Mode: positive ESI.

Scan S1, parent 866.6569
- m=417.285 h=100.0 (C22H41O7+)
- m=537.525 h=95.6 (C35H69O3+)
- m=97.029 h=38.7 (C5H5O2+)
- m=85.101 h=31.3 (C6H13+)
- m=211.206 h=26.6 (C14H27O+)
- m=95.086 h=23.8 (C7H11+)
- m=343.248 h=23.2 (C19H35O5+)
- m=109.101 h=14.6 (C8H13+)
- m=115.039 h=12.6 (C5H7O3+)
- m=189.076 h=11.6 (C8H13O5+)
- m=81.070 h=11.4 (C6H9+)
- m=171.066 h=11.3 (C8H11O4+)
- m=97.101 h=9.8 (C7H13+)
- m=399.275 h=9.1 (C22H39O6+)
Best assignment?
Ion C46H92NO13+, likely [M+NH4]+ of C46H88O13; structure open. Likely class: Glycerolipids. It comes off at 11.3 min.

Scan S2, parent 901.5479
- m=565.245 h=100.0 (C33H33N4O5+)
- m=625.266 h=82.4 (C35H37N4O7+)
- m=901.548 h=40.6 (C55H73N4O7+ (precursor))
- m=624.258 h=21.5 (C35H36N4O7+•)
- m=581.240 h=14.6 (C33H33N4O6+)
- m=521.218 h=14.3 (C31H29N4O4+)
- m=491.208 h=7.1
- m=591.261 h=6.3 (C35H35N4O5+)
- m=479.208 h=4.4
- m=492.215 h=3.5
- m=539.230 h=3.4
- m=531.239 h=3.0
- m=857.523 h=2.9
- m=493.225 h=2.9
Which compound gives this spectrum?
Ion C55H73N4O7+, likely [M+H]+ of C55H72N4O7; structure open. This scan alone may not settle the call. It comes off at 11.1 min.
Ranked candidates for C55H72N4O7 [M+H]+: C=Cc1c(C)c2cc3nc(c4c5[nH]c(cc6nc(cc1[nH]2)C(C=O)=C6CC)c(C)c5C(=O)C4(O)C(=O)OC)C(CCC(=O)OCC=C(C)CCCC(C)CCCC(C)CCCC(C)C)C3C 0.25; other 0.75

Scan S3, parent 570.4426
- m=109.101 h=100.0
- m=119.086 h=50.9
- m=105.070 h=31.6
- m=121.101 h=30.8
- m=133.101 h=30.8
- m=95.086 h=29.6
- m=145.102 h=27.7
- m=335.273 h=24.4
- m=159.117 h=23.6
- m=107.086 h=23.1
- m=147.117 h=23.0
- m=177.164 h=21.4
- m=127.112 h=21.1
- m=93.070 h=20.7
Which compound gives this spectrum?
Small ions: 159.117 C12H15+, 147.117 C11H15+, 145.102 C11H13+, 133.101 C10H13+, 127.112 C8H15O+, 121.101 C9H13+, 119.086 C9H11+, 109.101 C8H13+, 107.086 C8H11+, 105.070 C8H9+, 95.086 C7H11+, 93.070 C7H9+. Candidate ion formulas, none certain: C38H56N3O+ (score 0.34, explains 100%). It comes off at 11.1 min.

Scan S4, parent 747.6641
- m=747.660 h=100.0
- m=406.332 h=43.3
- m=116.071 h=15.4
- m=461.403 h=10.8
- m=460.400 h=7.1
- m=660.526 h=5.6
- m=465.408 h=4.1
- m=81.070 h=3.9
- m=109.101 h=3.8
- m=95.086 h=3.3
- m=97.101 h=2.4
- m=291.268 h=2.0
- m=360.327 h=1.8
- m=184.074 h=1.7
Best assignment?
Small ions: 116.071 C5H10NO2+, 109.101 C8H13+, 97.101 C7H13+, 95.086 C7H11+, 81.070 C6H9+. It comes off at 11.3 min.

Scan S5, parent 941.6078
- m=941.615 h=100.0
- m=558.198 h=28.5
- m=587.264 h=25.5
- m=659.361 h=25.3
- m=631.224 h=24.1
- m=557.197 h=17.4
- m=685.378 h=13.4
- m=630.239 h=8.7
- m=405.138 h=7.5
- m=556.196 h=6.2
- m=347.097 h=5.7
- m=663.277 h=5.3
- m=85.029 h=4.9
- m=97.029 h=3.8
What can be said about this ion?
Small ions: 97.029 C5H5O2+, 85.029 C4H5O2+. It comes off at 11.0 min.

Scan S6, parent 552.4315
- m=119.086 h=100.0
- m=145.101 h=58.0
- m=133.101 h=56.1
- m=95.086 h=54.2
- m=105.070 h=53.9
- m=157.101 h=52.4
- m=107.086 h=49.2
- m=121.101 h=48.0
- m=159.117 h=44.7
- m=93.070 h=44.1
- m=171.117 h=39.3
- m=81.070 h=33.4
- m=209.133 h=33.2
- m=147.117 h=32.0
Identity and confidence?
Small ions: 171.117 C13H15+, 159.117 C12H15+, 157.101 C12H13+, 147.117 C11H15+, 145.101 C11H13+, 133.101 C10H13+, 121.101 C9H13+, 119.086 C9H11+, 107.086 C8H11+, 105.070 C8H9+, 95.086 C7H11+, 93.070 C7H9+, 81.070 C6H9+. Candidate ion formulas, none certain: C38H54N3+ (score 0.09, explains 100%). It comes off at 11.1 min.

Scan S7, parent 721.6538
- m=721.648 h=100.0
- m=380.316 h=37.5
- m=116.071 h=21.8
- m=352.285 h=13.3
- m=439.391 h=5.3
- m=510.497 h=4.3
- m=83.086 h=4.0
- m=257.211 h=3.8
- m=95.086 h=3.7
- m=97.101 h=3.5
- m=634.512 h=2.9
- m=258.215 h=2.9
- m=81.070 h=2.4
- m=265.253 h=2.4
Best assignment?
Small ions: 116.071 C5H10NO2+, 97.101 C7H13+, 95.086 C7H11+, 83.086 C6H11+, 81.070 C6H9+. It comes off at 11.3 min.

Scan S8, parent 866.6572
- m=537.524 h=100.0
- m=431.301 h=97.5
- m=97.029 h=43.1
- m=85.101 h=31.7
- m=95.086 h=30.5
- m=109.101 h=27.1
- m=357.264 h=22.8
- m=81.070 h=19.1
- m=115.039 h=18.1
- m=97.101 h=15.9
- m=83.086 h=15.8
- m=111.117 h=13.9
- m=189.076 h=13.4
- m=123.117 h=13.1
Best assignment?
Small ions: 123.117 C9H15+, 115.039 C5H7O3+, 111.117 C8H15+, 109.101 C8H13+, 97.101 C7H13+, 97.029 C5H5O2+, 95.086 C7H11+, 85.101 C6H13+, 83.086 C6H11+, 81.070 C6H9+. It comes off at 10.9 min.

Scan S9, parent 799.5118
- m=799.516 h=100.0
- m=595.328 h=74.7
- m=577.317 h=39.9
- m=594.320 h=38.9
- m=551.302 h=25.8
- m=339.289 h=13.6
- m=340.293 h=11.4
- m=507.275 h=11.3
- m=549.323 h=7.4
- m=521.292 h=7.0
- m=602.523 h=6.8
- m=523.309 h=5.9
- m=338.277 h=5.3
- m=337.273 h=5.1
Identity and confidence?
Unassigned. It comes off at 11.2 min.

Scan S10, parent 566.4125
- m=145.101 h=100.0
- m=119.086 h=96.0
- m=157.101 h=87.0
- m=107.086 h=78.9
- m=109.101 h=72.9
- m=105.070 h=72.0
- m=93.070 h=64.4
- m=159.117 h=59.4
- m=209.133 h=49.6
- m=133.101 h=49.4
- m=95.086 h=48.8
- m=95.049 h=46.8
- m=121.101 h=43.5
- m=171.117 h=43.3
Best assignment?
Small ions: 171.117 C13H15+, 159.117 C12H15+, 157.101 C12H13+, 145.101 C11H13+, 133.101 C10H13+, 121.101 C9H13+, 119.086 C9H11+, 109.101 C8H13+, 107.086 C8H11+, 105.070 C8H9+, 95.086 C7H11+, 95.049 C6H7O+, 93.070 C7H9+. Candidate ion formulas, none certain: C36H57NO2P+ (score 0.10, explains 100%). It comes off at 11.0 min.

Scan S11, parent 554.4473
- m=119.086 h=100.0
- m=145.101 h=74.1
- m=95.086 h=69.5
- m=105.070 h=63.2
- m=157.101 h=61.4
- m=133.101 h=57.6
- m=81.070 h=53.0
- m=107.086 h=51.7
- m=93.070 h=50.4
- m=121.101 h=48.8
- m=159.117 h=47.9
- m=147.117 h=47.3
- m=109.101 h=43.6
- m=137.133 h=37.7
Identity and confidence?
Small ions: 159.117 C12H15+, 157.101 C12H13+, 147.117 C11H15+, 145.101 C11H13+, 137.133 C10H17+, 133.101 C10H13+, 121.101 C9H13+, 119.086 C9H11+, 109.101 C8H13+, 107.086 C8H11+, 105.070 C8H9+, 95.086 C7H11+, 93.070 C7H9+, 81.070 C6H9+. Candidate ion formulas, none certain: C38H56N3+ (score 0.13, explains 100%). It comes off at 11.2 min.

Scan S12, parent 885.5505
- m=547.234 h=100.0 (C33H31N4O4+)
- m=607.255 h=82.5 (C35H35N4O6+)
- m=885.543 h=19.6 (C55H73N4O6+ (precursor))
- m=606.248 h=17.8 (C35H34N4O6+•)
- m=473.195 h=6.0 (C29H29O6+)
- m=519.242 h=4.1
- m=579.260 h=3.6
- m=474.205 h=3.3
- m=447.219 h=3.3
- m=475.210 h=3.1
- m=857.561 h=2.2
Annotation?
Ion C55H73N4O6+, likely [M+H]+ of C55H72N4O6; structure open. Likely class: Tetrapyrroles and derivatives. It comes off at 11.3 min.
Ranked candidates for C55H72N4O6 [M+H]+: Pheophytin-b, C=Cc1c(C)c2cc3nc(c4c5[nH]c(cc6nc(cc1[nH]2)C(C=O)=C6CC)c(C)c5C(=O)C4C(=O)OC)C(CCC(=O)OCC=C(C)CCCC(C)CCCC(C)CCCC(C)C)C3C 0.58; other 0.42

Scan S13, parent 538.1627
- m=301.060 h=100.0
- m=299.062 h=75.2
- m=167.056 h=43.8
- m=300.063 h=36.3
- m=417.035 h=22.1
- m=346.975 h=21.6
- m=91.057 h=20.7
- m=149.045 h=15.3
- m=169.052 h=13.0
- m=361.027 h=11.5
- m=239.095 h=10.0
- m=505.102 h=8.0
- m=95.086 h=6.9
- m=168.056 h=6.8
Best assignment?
Small ions: 168.056 C10H6N3+, 95.086 C7H11+. It comes off at 10.9 min.

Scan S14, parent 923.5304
- m=571.232 h=100.0
- m=537.227 h=31.0
- m=923.542 h=22.1
- m=527.205 h=13.8
- m=647.248 h=8.6
- m=645.268 h=6.4 (C36H38N4NaO6+)
- m=526.198 h=4.6
- m=613.248 h=3.9
- m=484.189 h=3.8
- m=555.235 h=3.4
- m=91.906 h=2.9
- m=553.225 h=2.0
Annotation?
Ion formula probably C55H72N4NaO7+. This ion alone may not settle the call. It comes off at 11.0 min.

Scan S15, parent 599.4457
- m=95.086 h=100.0 (C7H11+)
- m=137.133 h=91.6 (C10H17+)
- m=81.070 h=58.4 (C6H9+)
- m=119.086 h=30.7 (C9H11+)
- m=145.101 h=19.8 (C11H13+)
- m=157.101 h=19.5 (C12H13+)
- m=133.101 h=17.9 (C10H13+)
- m=93.070 h=17.8 (C7H9+)
- m=105.070 h=17.8 (C8H9+)
- m=107.086 h=15.6 (C8H11+)
- m=159.117 h=15.4 (C12H15+)
- m=109.101 h=14.6 (C8H13+)
- m=209.133 h=11.5 (C16H17+)
- m=147.117 h=11.2 (C11H15+)
Which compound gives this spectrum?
Ion formula probably C41H59O3+. This ion alone may not settle the call. It comes off at 11.3 min.

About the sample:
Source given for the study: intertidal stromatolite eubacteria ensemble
MS platform: Q Exactive
Preparation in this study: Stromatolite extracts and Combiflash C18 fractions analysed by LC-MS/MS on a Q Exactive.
Run details: material: stromatolite; setting: intertidal pool; flag: 10
Dataset: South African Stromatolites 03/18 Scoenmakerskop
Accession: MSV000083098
